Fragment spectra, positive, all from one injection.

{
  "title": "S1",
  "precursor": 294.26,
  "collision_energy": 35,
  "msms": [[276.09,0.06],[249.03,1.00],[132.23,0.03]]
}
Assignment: Ion formula probably C15H36NO4+. The call may need more than this one scan. Eluted at 11.2 min.

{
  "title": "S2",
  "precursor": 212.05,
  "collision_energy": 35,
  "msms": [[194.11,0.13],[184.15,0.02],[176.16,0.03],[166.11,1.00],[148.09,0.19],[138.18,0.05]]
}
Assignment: Ion formula probably C9H10NO5+. The call may need more than this one scan. Eluted at 16.8 min.

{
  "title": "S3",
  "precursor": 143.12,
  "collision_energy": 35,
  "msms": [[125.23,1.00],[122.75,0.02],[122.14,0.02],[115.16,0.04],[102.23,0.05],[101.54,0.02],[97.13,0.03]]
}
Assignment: Ion formula probably C7H15N2O+. The call may need more than this one scan. Eluted at 17.5 min.

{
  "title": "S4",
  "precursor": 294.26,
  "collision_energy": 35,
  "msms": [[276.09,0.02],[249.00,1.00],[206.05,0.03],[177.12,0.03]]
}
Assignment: Ion formula probably C15H36NO4+. The call may need more than this one scan. Eluted at 8.8 min.

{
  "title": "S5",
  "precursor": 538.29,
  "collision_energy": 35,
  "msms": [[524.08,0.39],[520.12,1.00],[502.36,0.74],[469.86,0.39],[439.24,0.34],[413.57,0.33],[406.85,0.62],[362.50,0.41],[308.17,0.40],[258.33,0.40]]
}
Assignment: Ion formula probably C25H40N5O8+. The call may need more than this one scan. Eluted at 19.8 min.

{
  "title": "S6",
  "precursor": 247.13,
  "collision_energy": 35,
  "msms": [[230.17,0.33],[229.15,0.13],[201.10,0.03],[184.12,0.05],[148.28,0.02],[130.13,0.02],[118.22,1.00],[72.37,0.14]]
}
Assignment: Ion formula probably C10H19N2O5+. The call may need more than this one scan. Eluted at 13.8 min.

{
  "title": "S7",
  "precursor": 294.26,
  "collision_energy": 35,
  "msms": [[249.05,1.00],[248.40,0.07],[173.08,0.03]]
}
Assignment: Ion formula probably C15H36NO4+. The call may need more than this one scan. Eluted at 9.8 min.

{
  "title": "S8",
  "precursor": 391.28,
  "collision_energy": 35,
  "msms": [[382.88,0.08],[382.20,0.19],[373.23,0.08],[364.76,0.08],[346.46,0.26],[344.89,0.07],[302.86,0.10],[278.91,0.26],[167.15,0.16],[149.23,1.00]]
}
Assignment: Ion formula probably C24H39O4+. The call may need more than this one scan. Eluted at 14.9 min.

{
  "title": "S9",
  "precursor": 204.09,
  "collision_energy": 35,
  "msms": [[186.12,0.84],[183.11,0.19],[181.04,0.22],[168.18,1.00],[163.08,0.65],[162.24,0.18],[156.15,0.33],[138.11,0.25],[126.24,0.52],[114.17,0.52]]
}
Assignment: Ion formula probably C8H14NO5+. The call may need more than this one scan. Eluted at 9.6 min.

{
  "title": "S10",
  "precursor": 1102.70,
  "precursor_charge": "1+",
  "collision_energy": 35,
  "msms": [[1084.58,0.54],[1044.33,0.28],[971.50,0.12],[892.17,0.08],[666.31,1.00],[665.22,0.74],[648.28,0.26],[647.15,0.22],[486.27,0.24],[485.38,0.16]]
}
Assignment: Ion formula probably C56H100N3O18+. The call may need more than this one scan. Confidence 0.53. Eluted at 3.1 min.

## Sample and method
Species named by the depositors: Spinacia oleracea
Instrument: LTQ-FT (Thermo Fisher Scientific)
Sample: tissue: leaf; cultivar: Wasesaradaakari; organism: Spinacia oleracea
Study: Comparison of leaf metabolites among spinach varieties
